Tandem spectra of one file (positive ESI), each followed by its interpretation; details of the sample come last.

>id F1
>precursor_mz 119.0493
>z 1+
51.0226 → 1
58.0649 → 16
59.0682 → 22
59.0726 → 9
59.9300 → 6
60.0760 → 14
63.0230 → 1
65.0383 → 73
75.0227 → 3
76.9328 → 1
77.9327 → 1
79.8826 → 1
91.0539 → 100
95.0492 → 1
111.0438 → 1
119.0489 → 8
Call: Composition C8H7O+; not identified further. Confidence 0.99. RT = 2.2 min.
Peaks:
  119.0489 precursor
  91.0539 C7H7+ (loss of CO)
  65.0383 C5H5+ (loss of C3H2O)
Chance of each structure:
  Phenylacetic acid, O=C(O)Cc1ccccc1 as [M+H-H2O]+: 0.30
  Benzofuran, c1ccc2occc2c1 as [M+H]+: 0.14
  other: 0.56

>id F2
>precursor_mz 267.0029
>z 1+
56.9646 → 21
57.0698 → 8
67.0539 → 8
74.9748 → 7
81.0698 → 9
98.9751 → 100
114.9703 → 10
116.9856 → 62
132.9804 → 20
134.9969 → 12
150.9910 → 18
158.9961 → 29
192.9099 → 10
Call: Reads as inorganic or metal-containing ion. Confidence 0.80. RT = 2.2 min

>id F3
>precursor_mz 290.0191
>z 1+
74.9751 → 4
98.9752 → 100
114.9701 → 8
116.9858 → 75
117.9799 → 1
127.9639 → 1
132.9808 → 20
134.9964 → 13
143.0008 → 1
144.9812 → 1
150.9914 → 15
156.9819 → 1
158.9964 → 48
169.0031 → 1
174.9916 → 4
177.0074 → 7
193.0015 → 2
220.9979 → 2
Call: Reads as calcium adduct ion (CaC8H12NO8+). Confidence 0.80. RT = 2.2 min

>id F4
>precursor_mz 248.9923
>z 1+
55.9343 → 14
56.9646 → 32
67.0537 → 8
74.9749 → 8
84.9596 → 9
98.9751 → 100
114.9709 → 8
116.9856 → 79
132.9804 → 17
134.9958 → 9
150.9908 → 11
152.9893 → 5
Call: Reads as inorganic or metal-containing ion. Confidence 0.80. RT = 2.2 min

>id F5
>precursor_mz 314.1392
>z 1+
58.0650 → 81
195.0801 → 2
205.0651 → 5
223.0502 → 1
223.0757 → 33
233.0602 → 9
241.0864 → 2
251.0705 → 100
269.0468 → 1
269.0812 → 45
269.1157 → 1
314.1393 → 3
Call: C18H20NO4+; most likely C18H20NO4 as [M]+. No structure assigned. Confidence 0.78. RT = 2.2 min.
Peaks:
  314.1393 precursor
  251.0705 C16H11O3+ (loss of C2H9NO)
  223.0757 C15H11O2+ (loss of C3H9NO2)
  205.0651 C15H9O+
  58.0650 C3H8N+
Chance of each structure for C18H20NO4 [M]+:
  C[N+]1(C)CCc2cc(O)c(O)c3c2C1Cc1ccc(O)c(O)c1-3 (in silico): 0.17
  other: 0.83

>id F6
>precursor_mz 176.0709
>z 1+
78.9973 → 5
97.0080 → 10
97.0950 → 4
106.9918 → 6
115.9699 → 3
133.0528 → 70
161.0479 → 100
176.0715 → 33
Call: Best ion formula, uncertain: C10H10NO2+. RT = 2.3 min

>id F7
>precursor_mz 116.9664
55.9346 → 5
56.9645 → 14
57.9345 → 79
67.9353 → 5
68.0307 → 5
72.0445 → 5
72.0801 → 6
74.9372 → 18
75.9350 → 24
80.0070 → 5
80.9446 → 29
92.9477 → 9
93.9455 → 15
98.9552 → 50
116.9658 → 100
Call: Reads as inorganic or metal-containing ion. Confidence 0.80. RT = 2.3 min

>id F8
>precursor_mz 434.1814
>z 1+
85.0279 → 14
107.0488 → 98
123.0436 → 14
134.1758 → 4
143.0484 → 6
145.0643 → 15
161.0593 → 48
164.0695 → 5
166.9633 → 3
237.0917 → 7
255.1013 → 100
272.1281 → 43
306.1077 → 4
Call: Tentatively OCC1OC(Oc2ccc(CC3NCCc4cc(O)c(O)cc43)cc2)C(O)C(O)C1O or a related isomer (C22H27NO8, [M+H]+). Class: Isoquinolines and derivatives. Confidence 0.53. RT = 2.3 min.
Peaks:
  272.1281 C16H18NO3+
  255.1013 C16H15O3+
  164.0695 C9H10NO2+
  161.0593 C10H9O2+
  145.0643 C10H9O+
  143.0484 C10H7O+
  123.0436 C7H7O2+
  107.0488 C7H7O+
  85.0279 C4H5O2+
Chance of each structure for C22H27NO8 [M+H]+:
  OCC1OC(Oc2ccc(CC3NCCc4cc(O)c(O)cc43)cc2)C(O)C(O)C1O: 0.33
  other: 0.67

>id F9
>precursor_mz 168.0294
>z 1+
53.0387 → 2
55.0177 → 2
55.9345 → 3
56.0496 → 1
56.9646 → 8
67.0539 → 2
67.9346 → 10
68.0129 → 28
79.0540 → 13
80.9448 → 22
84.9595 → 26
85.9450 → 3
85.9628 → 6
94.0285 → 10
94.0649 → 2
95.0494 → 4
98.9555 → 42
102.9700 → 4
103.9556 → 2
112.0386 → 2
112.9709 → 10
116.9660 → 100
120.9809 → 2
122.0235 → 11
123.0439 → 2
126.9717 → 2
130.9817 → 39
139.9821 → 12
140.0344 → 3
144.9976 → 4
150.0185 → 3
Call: Best ion formula, uncertain: C7H6NO4+. The call may need more than this one scan. Much of the strong signal is not assigned to this ion. RT = 2.3 min

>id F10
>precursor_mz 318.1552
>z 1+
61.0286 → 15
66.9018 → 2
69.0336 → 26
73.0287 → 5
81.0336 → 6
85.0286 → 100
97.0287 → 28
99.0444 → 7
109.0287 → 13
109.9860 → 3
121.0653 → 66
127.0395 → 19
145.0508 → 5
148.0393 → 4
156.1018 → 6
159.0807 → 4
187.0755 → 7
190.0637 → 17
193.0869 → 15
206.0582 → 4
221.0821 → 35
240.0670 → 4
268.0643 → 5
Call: Tentatively Salidroside, OCC1OC(OCCc2ccc(O)cc2)C(O)C(O)C1O or a related isomer (C14H20O7, [M+NH4]+). Confidence 0.64. RT = 2.3 min.
Peaks:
  187.0755 C12H11O2+
  156.1018 C8H14NO2+
  127.0395 C6H7O3+
  121.0653 C8H9O+
  109.0287 C6H5O2+
  99.0444 C5H7O2+
  97.0287 C5H5O2+
  85.0286 C4H5O2+
  81.0336 C5H5O+
  73.0287 C3H5O2+
  69.0336 C4H5O+
  61.0286 C2H5O2+
Chance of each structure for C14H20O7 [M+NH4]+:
  Salidroside, OCC1OC(OCCc2ccc(O)cc2)C(O)C(O)C1O: 0.25
  OCCc1ccc(OC2OC(CO)C(O)C(O)C2O)cc1: 0.07
  OCC1OC(OCCc2cccc(O)c2)C(O)C(O)C1O: 0.03
  other: 0.65

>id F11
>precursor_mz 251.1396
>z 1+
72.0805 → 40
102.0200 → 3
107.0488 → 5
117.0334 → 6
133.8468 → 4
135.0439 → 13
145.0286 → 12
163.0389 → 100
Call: [M+H]+ of C13H18N2O3; best candidate, uncertain: Caffeoyl putrescin, NCCCCNC(=O)C=Cc1ccc(O)c(O)c1. Class: Cinnamic acids and derivatives. Confidence 0.68. RT = 2.3 min.
Peaks:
  163.0389 C9H7O3+ (loss of C4H12N2)
  135.0439 C8H7O2+
  117.0334 C8H5O+
  107.0488 C7H7O+
  72.0805 C4H10N+
Chance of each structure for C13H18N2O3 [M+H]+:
  Caffeoyl putrescin, NCCCCNC(=O)C=Cc1ccc(O)c(O)c1: 0.68
  other: 0.32

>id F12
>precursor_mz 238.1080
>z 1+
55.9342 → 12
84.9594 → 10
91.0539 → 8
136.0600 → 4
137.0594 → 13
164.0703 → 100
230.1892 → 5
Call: C12H16NO4+; most likely C12H15NO4 as [M+H]+. No structure assigned. Confidence 0.71. RT = 2.3 min.
Peaks:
  164.0703 C9H10NO2+ (loss of C3H6O2)
  137.0594 C8H9O2+
  136.0600 C4H10NO4+
  91.0539 C7H7+

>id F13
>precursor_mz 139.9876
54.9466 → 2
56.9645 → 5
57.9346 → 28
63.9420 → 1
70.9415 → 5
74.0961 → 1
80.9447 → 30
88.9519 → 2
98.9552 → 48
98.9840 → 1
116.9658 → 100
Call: Reads as inorganic or metal-containing ion. Confidence 0.80. RT = 2.4 min

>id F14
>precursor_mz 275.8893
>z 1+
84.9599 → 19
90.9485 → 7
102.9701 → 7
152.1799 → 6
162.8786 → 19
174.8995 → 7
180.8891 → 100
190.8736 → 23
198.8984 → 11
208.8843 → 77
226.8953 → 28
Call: Reads as inorganic or metal-containing ion. Confidence 0.80. RT = 2.5 min

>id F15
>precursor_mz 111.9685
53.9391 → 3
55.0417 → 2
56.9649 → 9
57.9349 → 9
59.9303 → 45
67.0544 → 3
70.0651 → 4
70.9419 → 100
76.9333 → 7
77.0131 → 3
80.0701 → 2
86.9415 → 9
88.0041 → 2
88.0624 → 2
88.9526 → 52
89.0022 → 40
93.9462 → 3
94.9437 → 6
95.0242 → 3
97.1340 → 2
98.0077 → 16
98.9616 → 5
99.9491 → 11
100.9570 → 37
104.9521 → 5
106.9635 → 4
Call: Reads as inorganic or metal-containing ion. Confidence 0.80. RT = 2.5 min

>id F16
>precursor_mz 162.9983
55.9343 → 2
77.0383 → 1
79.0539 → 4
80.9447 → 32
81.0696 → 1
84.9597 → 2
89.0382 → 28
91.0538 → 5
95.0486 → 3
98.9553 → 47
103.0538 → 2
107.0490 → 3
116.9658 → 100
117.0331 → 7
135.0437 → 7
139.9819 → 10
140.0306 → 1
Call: Reads as inorganic or metal-containing ion. This scan alone may not settle the call. Confidence 0.78. RT = 2.5 min

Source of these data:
Species: Piper fimbriulatum
Method: Orbitrap ID-X, LC-MS/MS
Project: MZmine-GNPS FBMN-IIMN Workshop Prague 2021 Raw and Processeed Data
